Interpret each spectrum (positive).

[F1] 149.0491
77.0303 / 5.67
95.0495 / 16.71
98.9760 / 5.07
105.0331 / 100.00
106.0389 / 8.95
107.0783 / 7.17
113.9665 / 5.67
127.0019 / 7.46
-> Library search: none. No confident formula. Fragments with one fitting formula: 95.0495 C6H7O+. Observed at 71 s.

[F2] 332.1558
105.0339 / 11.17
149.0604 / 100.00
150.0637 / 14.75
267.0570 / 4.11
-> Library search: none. No confident formula. Observed at 79 s.

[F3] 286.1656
81.0399 / 6.71
101.0592 / 5.86 <C5H9O2+>
107.0588 / 6.57
139.0599 / 5.57 <C4H11O5+>
144.0591 / 12.85
163.0773 / 8.43
167.0715 / 25.71
172.0604 / 100.00 <C7H10NO4+>
173.0646 / 11.57
174.0669 / 6.85
181.0784 / 6.57
195.1053 / 18.99
211.0978 / 6.14
213.1120 / 25.00 <C11H17O4+ (C3H7NO lost)>
240.1654 / 15.86
241.1640 / 8.86
266.0792 / 6.00
286.1651 / 19.86 <precursor>
-> C14H24NO5+; most likely C14H23NO5 as [M+H]+. No structure assigned. A better scan would help confirm this. Observed at 137 s.

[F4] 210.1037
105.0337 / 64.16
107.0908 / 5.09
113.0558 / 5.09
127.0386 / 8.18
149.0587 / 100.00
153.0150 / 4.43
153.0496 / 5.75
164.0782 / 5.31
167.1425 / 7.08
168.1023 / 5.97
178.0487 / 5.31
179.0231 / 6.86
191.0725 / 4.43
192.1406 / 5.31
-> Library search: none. No confident formula. Observed at 79 s.

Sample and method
Species: Homo sapiens
Acquired on: maXis
Material: feces
Project: Danone fermentation study
Tags: fecal, fermentation, fermented foods
